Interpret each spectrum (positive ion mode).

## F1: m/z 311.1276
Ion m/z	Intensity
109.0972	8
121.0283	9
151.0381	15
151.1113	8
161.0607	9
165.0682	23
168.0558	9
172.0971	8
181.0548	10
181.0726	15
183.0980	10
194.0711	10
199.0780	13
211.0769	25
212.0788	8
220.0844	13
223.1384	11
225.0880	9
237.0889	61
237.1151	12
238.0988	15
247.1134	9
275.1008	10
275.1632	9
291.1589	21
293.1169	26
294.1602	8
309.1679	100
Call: Tentative composition C19H19O4+. tR 2.9 min.

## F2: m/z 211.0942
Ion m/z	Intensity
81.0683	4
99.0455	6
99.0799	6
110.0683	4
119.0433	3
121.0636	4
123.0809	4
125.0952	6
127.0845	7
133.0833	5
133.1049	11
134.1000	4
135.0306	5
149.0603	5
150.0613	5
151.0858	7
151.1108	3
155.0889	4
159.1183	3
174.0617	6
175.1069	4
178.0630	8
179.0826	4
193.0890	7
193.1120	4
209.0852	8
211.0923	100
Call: Tentative composition C9H16NaO4+. A better scan would help confirm this. tR 2.9 min.

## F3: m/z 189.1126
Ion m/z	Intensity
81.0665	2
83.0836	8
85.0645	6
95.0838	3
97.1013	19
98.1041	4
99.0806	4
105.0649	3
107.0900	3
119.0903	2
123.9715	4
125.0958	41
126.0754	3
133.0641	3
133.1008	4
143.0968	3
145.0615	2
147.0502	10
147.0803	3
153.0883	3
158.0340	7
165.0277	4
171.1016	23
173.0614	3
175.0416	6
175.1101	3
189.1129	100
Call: Ion C9H17O4+, likely [M+H]+ of C9H16O4; structure open. Estimated probability 0.90. tR 2.9 min.
Peak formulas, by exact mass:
- 189.1129: C9H17O4+ precursor
- 171.1016: C9H15O3+ (loss of H2O)
- 125.0958: C8H13O+ (loss of CH2O2 + H2O)
- 99.0806: C6H11O+ (loss of C3H6O3)
- 97.1013: C7H13+ (loss of C2H4O4)
- 85.0645: C5H9O+
Ranked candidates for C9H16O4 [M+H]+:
- Azelaic acid, O=C(O)CCCCCCCC(=O)O, p=0.10
- none of these, p=0.90

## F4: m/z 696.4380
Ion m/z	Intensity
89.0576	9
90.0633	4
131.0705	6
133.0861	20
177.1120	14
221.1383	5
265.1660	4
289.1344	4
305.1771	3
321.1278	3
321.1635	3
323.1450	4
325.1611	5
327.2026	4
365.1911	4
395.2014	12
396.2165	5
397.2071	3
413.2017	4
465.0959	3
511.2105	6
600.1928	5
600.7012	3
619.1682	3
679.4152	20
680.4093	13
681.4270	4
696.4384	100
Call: Tentative composition C30H66NO16+. A better scan would help confirm this. tR 2.9 min.

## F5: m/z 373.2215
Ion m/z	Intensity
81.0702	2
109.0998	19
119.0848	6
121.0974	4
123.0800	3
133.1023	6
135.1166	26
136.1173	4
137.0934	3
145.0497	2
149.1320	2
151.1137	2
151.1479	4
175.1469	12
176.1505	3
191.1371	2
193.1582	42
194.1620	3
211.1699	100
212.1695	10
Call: Tentatively CC1=C(CCC(C)OC2OC(CO)C(O)C(O)C2O)C(C)(C)CC(=O)C1 or a related isomer (C19H32O7, [M+H]+). Class: Fatty Acyls. Estimated probability 0.56. tR 2.9 min.
Peak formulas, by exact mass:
- 211.1699: C13H23O2+
- 193.1582: C13H21O+
- 175.1469: C13H19+
- 135.1166: C10H15+
- 119.0848: C9H11+
Ranked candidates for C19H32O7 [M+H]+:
- CC1=C(CCC(C)OC2OC(CO)C(O)C(O)C2O)C(C)(C)CC(=O)C1, p=0.56
- none of these, p=0.44

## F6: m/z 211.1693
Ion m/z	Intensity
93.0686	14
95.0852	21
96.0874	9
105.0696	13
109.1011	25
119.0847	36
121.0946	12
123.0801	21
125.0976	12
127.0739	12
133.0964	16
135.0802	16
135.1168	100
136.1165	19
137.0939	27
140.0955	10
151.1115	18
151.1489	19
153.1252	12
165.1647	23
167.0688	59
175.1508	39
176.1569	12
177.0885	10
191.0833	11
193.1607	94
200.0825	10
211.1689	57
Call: Composition C13H23O2+; not identified further. A better scan would help confirm this. tR 3.0 min.

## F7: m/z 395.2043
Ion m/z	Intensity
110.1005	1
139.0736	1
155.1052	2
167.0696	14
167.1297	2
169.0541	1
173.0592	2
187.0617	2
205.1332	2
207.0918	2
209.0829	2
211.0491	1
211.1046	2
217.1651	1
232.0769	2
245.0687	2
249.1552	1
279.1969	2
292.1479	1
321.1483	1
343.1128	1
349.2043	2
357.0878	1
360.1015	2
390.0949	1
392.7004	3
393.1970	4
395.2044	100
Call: Composition C19H32NaO7+; not identified further. This ion alone may not settle the call. tR 3.0 min.

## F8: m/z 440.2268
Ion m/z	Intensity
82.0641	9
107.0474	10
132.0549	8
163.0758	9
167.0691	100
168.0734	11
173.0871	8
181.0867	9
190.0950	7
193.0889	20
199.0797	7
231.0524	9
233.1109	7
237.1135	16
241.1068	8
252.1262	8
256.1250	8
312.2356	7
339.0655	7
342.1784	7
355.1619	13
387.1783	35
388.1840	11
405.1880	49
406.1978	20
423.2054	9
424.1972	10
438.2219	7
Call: Tentative composition C22H34NO8+. Estimated probability 0.83. tR 3.0 min.
Peak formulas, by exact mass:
- 424.1972: C21H30NO8+ (loss of CH4)
- 406.1978: C22H30O7+•
- 387.1783: C22H27O6+ (loss of 2 H2O + NH3)
- 355.1619: C17H25NO7+•
- 241.1068: C12H17O5+
- 237.1135: C16H15NO+•
- 193.0889: C14H11N+•
- 167.0691: C9H11O3+
- 163.0758: C10H11O2+

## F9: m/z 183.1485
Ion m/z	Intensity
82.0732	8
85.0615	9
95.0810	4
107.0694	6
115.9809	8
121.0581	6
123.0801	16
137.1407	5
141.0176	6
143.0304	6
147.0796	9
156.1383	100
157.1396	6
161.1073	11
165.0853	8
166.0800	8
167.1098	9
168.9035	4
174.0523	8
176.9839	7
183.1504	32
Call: Ion C10H19N2O+, likely [M+H]+ of C10H18N2O; structure open. A better scan would help confirm this. Estimated probability 0.90. tR 3.0 min.
Peak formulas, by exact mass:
- 183.1504: C10H19N2O+ precursor
- 156.1383: C9H18NO+ (loss of HCN)
- 123.0801: C8H11O+ (loss of C2H8N2)

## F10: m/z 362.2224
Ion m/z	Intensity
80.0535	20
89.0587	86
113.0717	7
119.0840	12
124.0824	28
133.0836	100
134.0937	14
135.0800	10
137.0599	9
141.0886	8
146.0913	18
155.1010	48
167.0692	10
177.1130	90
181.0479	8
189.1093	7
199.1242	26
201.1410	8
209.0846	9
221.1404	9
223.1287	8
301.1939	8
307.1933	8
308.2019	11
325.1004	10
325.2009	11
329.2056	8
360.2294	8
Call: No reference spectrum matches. No formula scored well. Fragments with one fitting formula: 137.0599 C8H9O2+, 135.0800 C9H11O+. tR 3.0 min.

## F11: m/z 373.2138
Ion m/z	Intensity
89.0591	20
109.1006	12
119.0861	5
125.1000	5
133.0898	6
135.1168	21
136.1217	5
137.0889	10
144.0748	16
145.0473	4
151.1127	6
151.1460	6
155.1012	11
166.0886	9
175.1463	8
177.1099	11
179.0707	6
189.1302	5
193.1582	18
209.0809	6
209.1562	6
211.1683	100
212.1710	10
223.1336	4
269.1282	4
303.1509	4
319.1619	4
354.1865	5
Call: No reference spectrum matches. No formula scored well. Fragments with one fitting formula: 135.1168 C10H15+, 109.1006 C8H13+, 89.0591 C4H9O2+. Often a marker: 89.0591 (polyethylene glycol unit); isomers are possible. tR 3.0 min.

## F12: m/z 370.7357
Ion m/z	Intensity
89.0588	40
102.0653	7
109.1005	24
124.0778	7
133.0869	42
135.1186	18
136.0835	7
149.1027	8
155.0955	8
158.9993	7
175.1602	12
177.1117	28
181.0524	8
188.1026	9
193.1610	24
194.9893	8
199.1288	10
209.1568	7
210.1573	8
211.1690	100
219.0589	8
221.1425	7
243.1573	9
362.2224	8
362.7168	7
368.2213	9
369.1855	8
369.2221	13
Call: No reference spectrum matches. No formula scored well. Fragments with one fitting formula: 109.1005 C8H13+, 102.0653 C3H8N3O+, 89.0588 C4H9O2+. Often a marker: 89.0588 (polyethylene glycol unit); isomers are possible. tR 3.0 min.

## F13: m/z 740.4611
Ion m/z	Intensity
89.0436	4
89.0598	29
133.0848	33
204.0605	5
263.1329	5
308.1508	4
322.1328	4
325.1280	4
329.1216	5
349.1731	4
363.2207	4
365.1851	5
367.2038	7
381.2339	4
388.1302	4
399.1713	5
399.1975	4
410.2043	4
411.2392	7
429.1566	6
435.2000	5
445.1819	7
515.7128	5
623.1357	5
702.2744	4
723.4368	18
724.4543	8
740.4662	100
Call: Tentative composition C32H70NO17+. A better scan would help confirm this. tR 3.0 min.

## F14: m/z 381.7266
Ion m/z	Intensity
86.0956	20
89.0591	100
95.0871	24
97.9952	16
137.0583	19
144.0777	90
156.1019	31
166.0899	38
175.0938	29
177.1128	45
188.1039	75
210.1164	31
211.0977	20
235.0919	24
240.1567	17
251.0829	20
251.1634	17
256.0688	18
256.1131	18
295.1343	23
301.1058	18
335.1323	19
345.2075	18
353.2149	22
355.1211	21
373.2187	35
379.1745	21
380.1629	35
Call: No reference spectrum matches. No formula scored well. Fragments with one fitting formula: 156.1019 C8H14NO2+, 89.0591 C4H9O2+, 86.0956 C5H12N+. Often a marker: 89.0591 (polyethylene glycol unit), 86.0956 (leucine or isoleucine immonium); isomers are possible. tR 3.0 min.

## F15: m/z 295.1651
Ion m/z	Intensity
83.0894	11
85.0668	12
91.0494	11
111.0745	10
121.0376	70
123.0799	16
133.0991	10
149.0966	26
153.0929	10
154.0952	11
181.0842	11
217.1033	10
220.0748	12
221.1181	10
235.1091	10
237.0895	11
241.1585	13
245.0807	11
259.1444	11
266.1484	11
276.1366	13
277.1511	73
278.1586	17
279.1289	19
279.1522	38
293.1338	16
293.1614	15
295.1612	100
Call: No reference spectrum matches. No formula scored well. Neutral losses: 2 H2O to 259.1444. Fragments with one fitting formula: 149.0966 C10H13O+. tR 3.0 min.

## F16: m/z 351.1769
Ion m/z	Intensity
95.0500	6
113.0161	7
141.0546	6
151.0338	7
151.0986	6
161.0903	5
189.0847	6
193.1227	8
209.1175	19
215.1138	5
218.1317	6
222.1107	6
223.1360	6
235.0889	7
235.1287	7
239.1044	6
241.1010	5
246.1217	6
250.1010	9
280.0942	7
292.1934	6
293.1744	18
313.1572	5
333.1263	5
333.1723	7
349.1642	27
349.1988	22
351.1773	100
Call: Tentative composition C17H28NaO6+. A better scan would help confirm this. tR 3.0 min.

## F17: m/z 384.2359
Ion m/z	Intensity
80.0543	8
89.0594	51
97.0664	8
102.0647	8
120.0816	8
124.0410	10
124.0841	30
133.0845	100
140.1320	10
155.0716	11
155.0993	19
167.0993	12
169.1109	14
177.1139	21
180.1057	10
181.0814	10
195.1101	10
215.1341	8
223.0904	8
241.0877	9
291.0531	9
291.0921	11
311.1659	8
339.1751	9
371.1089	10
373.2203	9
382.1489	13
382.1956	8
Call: Tentative composition C20H34NO6+. A better scan would help confirm this. tR 3.0 min.

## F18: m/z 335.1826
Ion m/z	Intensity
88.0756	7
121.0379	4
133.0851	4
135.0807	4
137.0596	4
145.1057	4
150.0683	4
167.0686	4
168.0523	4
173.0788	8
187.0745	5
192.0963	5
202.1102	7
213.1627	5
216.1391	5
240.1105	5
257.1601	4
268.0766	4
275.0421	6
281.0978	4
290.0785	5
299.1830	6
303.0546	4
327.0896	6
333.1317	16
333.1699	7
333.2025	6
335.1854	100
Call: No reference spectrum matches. No formula scored well. Fragments with one fitting formula: 135.0807 C9H11O+, 88.0756 C4H10NO+. tR 3.0 min.

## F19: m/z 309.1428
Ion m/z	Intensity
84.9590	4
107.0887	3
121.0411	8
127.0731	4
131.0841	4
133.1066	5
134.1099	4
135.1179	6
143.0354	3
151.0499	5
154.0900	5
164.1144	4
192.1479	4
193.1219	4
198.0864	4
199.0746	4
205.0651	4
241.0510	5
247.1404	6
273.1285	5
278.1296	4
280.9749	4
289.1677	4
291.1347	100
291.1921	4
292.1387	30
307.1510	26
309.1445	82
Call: Ion C15H21N2O5+, likely [M+H]+ of C15H20N2O5; structure open. A better scan would help confirm this. Estimated probability 0.76. tR 3.1 min.
Peak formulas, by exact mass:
- 309.1445: C15H21N2O5+ precursor
- 291.1347: C15H19N2O4+ (loss of H2O)
- 151.0499: C7H7N2O2+
